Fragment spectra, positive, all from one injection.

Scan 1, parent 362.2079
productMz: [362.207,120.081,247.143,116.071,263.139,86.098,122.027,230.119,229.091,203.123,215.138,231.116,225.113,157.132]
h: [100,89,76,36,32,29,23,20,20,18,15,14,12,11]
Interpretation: Ion formula probably C19H28N3O4+. A better scan would help confirm this. Retention 167 s.

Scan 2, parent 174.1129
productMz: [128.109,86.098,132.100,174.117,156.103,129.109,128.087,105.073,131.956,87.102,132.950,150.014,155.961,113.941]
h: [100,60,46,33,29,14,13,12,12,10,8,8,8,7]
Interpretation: Composition C8H16NO3+; not identified further. A better scan would help confirm this. Retention 154 s.

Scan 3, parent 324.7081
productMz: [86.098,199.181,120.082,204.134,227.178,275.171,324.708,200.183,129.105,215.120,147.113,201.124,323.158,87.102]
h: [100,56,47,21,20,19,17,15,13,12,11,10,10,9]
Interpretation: By mass alone: 120.082 C8H10N+. Possible markers: 120.082 (phenylalanine immonium). Formula: undetermined. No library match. Retention 158 s.

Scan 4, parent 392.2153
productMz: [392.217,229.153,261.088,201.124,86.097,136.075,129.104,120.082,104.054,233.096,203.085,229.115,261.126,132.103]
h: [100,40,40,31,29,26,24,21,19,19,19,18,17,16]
label: ["precursor","C9H22N2NaO3+",null,"C9H17N2O3+","C5H12N+",null,null,"C8H10N+",null,null,null,null,null,"C6H14NO2+"]
Interpretation: Ion formula probably C18H31N3NaO5+. Another ion of the same compound would help confirm this. (p = 0.55). Retention 153 s.

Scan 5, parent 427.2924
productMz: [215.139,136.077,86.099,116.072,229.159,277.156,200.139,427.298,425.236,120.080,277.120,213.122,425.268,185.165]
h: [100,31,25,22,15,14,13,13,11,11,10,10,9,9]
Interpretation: Ion formula probably C21H39N4O5+. A better scan would help confirm this. Retention 160 s.

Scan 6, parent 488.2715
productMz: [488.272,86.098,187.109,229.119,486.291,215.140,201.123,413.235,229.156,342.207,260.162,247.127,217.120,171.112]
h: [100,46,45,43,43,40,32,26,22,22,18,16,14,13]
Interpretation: Formula: undetermined. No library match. Retention 152 s.

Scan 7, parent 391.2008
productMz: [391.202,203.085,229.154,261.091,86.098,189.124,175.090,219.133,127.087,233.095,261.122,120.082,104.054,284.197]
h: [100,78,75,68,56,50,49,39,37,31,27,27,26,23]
label: ["precursor",null,null,"C10H17N2O4S+",null,"C8H17N2O3+","C7H15N2OS+",null,"C6H11N2O+",null,null,"C8H10N+","C4H10NS+",null]
Interpretation: Likely formula C16H30N4O5S ([M+H]+, ion C16H31N4O5S+). (p = 0.76). Retention 152 s.
Candidates for C16H30N4O5S [M+H]+, with the chance of each: CCC(C)C(NC(=O)CNC(=O)C(CCSC)NC(=O)C(C)N)C(=O)O (in silico) 0.06; CCC(C)C(NC(=O)CNC(=O)C(CCSC)NC(=O)CCN)C(=O)O 0.06; not listed 0.88

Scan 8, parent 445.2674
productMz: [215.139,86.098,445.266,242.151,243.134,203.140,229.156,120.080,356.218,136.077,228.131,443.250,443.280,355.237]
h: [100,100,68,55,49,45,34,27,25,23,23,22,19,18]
label: ["C10H19N2O3+",null,"precursor","C11H20N3O3+","C11H19N2O4+","C9H19N2O3+","C11H21N2O3+",null,"C17H30N3O5+","C8H10NO+",null,null,null,"C19H33NO5+•"]
Interpretation: Likely formula C20H36N4O7 ([M+H]+, ion C20H37N4O7+). (p = 0.85). Retention 154 s.

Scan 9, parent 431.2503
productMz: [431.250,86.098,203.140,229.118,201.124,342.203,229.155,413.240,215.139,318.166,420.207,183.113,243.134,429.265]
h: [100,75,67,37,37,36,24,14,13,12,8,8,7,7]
label: ["precursor",null,"C9H19N2O3+","C10H17N2O4+","C9H17N2O3+","C16H28N3O5+","C11H21N2O3+","C19H33N4O6+","C10H19N2O3+","C13H24N3O6+",null,"C9H15N2O2+","C11H19N2O4+",null]
Interpretation: Likely formula C19H34N4O7 ([M+H]+, ion C19H35N4O7+). (p = 0.98). Retention 154 s.

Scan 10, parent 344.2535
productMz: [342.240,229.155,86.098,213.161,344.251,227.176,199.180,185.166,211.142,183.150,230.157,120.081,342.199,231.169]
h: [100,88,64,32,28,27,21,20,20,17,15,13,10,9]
label: [null,"C11H21N2O3+","C5H12N+","C11H21N2O2+",null,"C12H23N2O2+",null,"C10H21N2O+",null,"C10H19N2O+",null,"C8H10N+",null,null]
Interpretation: Ion formula probably C17H34N3O4+. A better scan would help confirm this. (p = 0.73). Retention 168 s.

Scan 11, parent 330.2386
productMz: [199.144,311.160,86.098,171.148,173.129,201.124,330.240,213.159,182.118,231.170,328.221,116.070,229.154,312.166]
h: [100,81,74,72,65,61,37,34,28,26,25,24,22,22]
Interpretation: Composition C16H32N3O4+; not identified further. A better scan would help confirm this. Retention 152 s.

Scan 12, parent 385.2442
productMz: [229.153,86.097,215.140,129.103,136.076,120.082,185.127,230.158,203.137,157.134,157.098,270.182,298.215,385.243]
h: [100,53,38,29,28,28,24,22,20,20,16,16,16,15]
label: [null,"C5H12N+","C10H19N2O3+","C6H13N2O+","C8H10NO+","C8H10N+",null,null,null,"C8H17N2O+","C7H13N2O2+","C13H24N3O3+",null,"precursor"]
Interpretation: Likely formula C18H32N4O5 ([M+H]+, ion C18H33N4O5+). (p = 0.88). Retention 155 s.

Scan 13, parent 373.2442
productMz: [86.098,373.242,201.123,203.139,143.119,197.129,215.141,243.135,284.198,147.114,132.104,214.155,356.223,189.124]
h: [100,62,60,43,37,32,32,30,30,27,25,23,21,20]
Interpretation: Formula: undetermined. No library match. Retention 152 s.

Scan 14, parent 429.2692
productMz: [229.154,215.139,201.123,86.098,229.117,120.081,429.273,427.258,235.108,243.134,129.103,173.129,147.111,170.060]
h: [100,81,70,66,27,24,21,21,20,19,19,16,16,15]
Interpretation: Ion formula probably C20H37N4O6+. Retention 153 s.

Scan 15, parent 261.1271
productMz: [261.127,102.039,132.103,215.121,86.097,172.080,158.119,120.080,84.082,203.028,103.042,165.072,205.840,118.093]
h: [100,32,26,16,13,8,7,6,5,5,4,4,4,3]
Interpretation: Ion formula probably C11H21N2O3S+. Retention 161 s.

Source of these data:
Organism: Mus musculus
Instrument: maXis
Strain: C57Bl/6
Extract: ethanol-water (9:1)
Treatment: high-fat diet
Material: feces
Health: NASH, obesity, HCC
Time: 11 months
Genotype: wild type
Method: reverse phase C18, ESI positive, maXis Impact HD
Antibiotics: none
Title: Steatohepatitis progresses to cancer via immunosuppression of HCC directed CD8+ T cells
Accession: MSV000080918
